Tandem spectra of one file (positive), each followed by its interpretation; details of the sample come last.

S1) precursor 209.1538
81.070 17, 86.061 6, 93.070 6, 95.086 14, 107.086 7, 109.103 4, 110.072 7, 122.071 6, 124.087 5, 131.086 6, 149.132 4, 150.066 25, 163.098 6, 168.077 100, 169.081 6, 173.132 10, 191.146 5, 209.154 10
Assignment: The ion is C13H21O2+. This scan alone may not settle the call. Some main peaks are unassigned, so the spectrum may be mixed. Elutes at 5.8 min.

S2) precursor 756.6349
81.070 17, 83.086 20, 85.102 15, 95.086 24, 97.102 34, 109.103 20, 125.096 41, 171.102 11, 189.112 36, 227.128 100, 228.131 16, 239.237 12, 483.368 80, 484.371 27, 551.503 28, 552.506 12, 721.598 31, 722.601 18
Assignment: Best ion formula, uncertain: C44H86NO8+. Elutes at 5.9 min.
Fragment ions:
  721.598 = C44H81O7+ (H2O + NH3 lost)
  551.503 = C35H67O4+
  483.368 = C28H51O6+
  227.128 = C12H19O4+
  189.112 = C9H17O4+
  171.102 = C9H15O3+
  125.096 = C8H13O+
  97.102 = C7H13+
  95.086 = C7H11+
  85.102 = C6H13+
  83.086 = C6H11+
  81.070 = C6H9+

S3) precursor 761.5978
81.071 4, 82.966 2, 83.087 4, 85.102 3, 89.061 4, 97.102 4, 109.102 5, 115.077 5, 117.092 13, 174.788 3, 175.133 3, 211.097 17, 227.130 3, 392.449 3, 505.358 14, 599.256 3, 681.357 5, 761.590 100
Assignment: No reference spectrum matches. No confident formula. By mass alone: 109.102 C8H13+, 97.102 C7H13+, 85.102 C6H13+, 83.087 C6H11+, 81.071 C6H9+. Elutes at 6.0 min.

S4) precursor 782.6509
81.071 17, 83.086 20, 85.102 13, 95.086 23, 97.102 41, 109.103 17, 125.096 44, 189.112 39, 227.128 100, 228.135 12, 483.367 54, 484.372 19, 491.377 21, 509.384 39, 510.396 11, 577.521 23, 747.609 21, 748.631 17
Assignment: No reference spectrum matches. No confident formula. By mass alone: 97.102 C7H13+, 95.086 C7H11+, 83.086 C6H11+. Elutes at 6.1 min.

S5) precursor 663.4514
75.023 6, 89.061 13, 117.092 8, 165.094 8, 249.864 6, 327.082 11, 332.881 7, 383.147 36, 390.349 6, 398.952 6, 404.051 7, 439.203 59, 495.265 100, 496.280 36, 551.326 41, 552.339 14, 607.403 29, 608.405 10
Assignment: Best ion formula, uncertain: C42H64O4P+. The call may need more than this one scan. Elutes at 6.9 min.

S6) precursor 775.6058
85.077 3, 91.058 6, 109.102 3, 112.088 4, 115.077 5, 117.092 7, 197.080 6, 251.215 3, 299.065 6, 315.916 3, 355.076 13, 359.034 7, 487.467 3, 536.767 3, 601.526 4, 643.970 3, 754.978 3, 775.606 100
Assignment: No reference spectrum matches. No confident formula. By mass alone: 117.092 C6H13O2+, 109.102 C8H13+. Elutes at 7.4 min.

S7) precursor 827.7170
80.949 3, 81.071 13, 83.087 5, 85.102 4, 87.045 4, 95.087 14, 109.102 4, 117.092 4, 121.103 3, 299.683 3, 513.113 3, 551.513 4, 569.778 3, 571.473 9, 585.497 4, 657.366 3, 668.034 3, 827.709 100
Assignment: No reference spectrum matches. No confident formula. By mass alone: 109.102 C8H13+, 87.045 C4H7O2+, 85.102 C6H13+, 83.087 C6H11+. Elutes at 7.5 min.

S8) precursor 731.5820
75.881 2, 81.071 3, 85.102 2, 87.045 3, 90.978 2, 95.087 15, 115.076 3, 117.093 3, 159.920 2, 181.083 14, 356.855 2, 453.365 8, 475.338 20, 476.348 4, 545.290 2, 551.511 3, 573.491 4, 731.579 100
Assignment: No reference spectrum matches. No confident formula. By mass alone: 115.076 C6H11O2+, 87.045 C4H7O2+, 85.102 C6H13+, 81.071 C6H9+. Elutes at 7.6 min.

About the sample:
Listed for the study as a whole: Homo sapiens, environmental samples
Acquired on: Orbitrap (Q-Exactive)
Study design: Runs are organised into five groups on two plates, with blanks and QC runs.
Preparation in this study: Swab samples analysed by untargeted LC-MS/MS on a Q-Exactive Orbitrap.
Material: swab
Accession: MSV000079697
